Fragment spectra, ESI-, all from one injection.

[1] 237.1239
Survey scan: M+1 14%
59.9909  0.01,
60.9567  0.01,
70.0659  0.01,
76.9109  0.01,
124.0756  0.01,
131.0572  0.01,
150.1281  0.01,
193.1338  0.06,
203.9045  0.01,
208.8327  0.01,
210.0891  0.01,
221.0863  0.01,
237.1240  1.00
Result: Ion formula C12H17N2O3-; adduct and structure open. A better scan would help confirm this. Elutes at 4.2 min. CE 35.

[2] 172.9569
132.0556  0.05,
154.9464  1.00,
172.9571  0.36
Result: Neutral losses: H2O to 154.9464. Candidate ion formulas, none certain: C7H3Cl2O- 0.25. Elutes at 4.3 min. CE 35.

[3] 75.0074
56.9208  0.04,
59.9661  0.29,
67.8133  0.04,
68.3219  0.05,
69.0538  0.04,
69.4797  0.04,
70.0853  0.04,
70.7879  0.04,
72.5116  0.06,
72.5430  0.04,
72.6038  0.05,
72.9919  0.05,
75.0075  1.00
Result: Reads as inorganic or metal-containing ion. A better scan would help confirm this. Elutes at 4.3 min. CE 35.

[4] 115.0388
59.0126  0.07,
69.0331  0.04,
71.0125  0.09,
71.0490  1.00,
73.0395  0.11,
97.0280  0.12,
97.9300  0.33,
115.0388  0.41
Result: Neutral losses: CO2 to 71.0490. The spectrum may be mixed. Elutes at 4.4 min. CE 35.

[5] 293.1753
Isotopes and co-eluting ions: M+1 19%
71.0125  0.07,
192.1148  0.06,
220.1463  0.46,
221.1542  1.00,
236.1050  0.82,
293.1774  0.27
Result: Ion formula C17H25O4-; adduct and structure open. A better scan would help confirm this. Elutes at 4.4 min. CE 35.

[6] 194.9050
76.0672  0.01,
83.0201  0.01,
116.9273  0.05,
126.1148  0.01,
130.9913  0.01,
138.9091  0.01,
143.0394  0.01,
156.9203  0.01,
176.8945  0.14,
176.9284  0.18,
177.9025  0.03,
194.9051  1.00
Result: Reads as inorganic or metal-containing ion. Elutes at 4.5 min. CE 35.

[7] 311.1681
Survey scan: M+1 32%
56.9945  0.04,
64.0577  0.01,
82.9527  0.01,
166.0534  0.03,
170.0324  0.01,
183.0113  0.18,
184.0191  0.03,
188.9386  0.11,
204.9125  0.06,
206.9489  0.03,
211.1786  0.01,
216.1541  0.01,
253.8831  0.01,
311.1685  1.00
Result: Likely formula C17H28O3S ([M-H]-, ion C17H27O3S-). Elutes at 4.5 min. CE 35.

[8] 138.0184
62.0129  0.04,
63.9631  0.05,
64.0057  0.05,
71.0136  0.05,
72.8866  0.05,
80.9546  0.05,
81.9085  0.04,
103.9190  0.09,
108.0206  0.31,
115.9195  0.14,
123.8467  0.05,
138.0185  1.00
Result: Low-mass fragments fit 108.0206 C4H2N3O-, 71.0136 C3H3O2-. Elutes at 4.5 min. CE 35.

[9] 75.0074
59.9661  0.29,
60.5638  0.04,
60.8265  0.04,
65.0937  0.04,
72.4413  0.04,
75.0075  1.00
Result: Reads as inorganic or metal-containing ion. A better scan would help confirm this. Elutes at 4.5 min. CE 35.

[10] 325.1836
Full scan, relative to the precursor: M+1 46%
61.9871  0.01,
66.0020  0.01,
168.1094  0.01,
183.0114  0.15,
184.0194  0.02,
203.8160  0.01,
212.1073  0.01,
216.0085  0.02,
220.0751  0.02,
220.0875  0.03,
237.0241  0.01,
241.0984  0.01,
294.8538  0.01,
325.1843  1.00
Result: Ion formula C18H29O3S-; adduct and structure open. A better scan would help confirm this. Elutes at 4.6 min. CE 35.

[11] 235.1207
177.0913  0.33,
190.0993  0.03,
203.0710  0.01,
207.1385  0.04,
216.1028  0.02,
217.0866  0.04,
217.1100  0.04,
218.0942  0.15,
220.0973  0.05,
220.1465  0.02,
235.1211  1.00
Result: Neutral losses: NH3 to 218.0942, H2O to 217.1100. Elutes at 4.6 min. CE 35.

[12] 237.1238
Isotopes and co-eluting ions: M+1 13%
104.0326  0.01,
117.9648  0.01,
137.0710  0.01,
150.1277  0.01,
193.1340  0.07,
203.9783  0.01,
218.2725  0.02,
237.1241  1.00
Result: Best ion formula, uncertain: C12H17N2O3-. A better scan would help confirm this. Elutes at 4.6 min. CE 35.

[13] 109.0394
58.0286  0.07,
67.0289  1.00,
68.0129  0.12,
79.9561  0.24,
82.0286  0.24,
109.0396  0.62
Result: Neutral losses: HCN to 82.0286, C2H2O to 67.0289. Elutes at 4.6 min. CE 35.

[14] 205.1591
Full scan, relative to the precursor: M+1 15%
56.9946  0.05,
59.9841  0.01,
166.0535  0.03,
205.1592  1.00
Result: Best ion formula, uncertain: C14H21O-. Possibly formed in the source. Elutes at 4.6 min. CE 35.

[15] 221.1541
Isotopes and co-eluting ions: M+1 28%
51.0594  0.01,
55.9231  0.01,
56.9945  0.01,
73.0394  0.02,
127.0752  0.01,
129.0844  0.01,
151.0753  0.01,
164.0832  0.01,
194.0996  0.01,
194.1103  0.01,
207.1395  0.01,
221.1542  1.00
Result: Best ion formula, uncertain: C14H21O2-. A better scan would help confirm this. Elutes at 4.7 min. CE 35.

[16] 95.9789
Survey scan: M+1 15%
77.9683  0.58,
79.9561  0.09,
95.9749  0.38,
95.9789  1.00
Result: Reads as inorganic or metal-containing ion. Elutes at 4.7 min. CE 35.

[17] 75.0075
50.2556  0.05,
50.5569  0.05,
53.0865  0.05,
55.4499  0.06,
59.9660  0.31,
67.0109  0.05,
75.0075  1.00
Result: Reads as inorganic or metal-containing ion. A better scan would help confirm this. Elutes at 4.7 min. CE 35.

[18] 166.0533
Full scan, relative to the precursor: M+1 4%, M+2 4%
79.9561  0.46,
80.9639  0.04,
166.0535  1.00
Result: Reads as inorganic or metal-containing ion. A better scan would help confirm this. Elutes at 4.8 min. CE 35.

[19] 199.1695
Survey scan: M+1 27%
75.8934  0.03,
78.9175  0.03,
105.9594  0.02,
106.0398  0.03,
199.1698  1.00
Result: Best ion formula, uncertain: C12H23O2-. A better scan would help confirm this. Elutes at 4.9 min. CE 35.

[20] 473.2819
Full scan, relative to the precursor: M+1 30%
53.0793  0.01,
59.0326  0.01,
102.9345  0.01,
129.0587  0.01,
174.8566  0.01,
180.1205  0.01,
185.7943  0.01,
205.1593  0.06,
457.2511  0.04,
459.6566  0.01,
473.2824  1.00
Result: Best ion formula, uncertain: C28H42O4P-. Elutes at 4.9 min. CE 35.

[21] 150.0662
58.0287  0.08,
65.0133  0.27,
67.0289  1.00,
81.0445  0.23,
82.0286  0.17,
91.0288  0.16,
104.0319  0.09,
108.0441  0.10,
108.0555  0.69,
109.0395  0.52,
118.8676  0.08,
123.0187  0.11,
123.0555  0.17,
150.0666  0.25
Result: Neutral losses: HCN to 123.0555, C2H2O to 108.0555. Elutes at 4.9 min. CE 35.

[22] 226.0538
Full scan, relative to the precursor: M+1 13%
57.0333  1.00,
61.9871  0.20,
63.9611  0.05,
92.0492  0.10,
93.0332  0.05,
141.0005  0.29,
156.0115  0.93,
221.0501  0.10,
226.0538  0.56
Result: Best ion formula, uncertain: C10H12NO3S-. This spectrum alone may not be enough to confirm it. Elutes at 5.0 min. CE 35.

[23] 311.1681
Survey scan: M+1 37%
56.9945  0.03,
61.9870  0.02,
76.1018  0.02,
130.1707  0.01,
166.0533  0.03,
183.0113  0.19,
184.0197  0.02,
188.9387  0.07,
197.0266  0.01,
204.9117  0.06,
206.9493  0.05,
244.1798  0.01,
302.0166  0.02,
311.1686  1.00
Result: Likely formula C17H28O3S ([M-H]-, ion C17H27O3S-). Elutes at 5.0 min. CE 35.

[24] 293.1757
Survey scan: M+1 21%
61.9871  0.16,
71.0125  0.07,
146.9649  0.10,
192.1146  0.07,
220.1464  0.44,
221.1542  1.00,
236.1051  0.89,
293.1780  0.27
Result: Ion formula C17H25O4-; adduct and structure open. A better scan would help confirm this. Elutes at 5.0 min. CE 35.

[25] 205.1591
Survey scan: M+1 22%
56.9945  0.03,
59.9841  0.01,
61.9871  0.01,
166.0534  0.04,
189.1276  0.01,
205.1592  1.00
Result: Best ion formula, uncertain: C14H21O-. A better scan would help confirm this. Elutes at 5.0 min. CE 35.

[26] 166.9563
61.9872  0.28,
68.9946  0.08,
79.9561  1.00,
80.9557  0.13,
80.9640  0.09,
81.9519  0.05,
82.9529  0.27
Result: Reads as inorganic or metal-containing ion. Elutes at 5.1 min. CE 35.

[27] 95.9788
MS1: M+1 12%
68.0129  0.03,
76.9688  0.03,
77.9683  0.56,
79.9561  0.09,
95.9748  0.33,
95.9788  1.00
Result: Reads as inorganic or metal-containing ion. Elutes at 5.1 min. CE 35.

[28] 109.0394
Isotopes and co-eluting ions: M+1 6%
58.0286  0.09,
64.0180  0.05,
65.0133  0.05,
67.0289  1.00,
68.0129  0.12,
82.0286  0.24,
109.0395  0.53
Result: Neutral losses: HCN to 82.0286, C2H2O to 67.0289. Elutes at 5.2 min. CE 35.

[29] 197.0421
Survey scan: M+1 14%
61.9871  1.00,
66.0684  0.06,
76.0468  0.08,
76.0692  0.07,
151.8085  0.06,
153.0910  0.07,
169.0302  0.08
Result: Reads as inorganic or metal-containing ion. A better scan would help confirm this. Elutes at 5.2 min. CE 35.

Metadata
MS platform: Q Exactive
Latitude and longitude as deposited: 48.15 N, 123.01 W
Time: 0 hours
Dose: 90 nM
Setting: Puget Sound seawater, 8 m depth, summer
Material: marine particulate matter on filter
Method: HILIC negative mode DDA
Treatment: 13C7,15N-labelled homarine
Project: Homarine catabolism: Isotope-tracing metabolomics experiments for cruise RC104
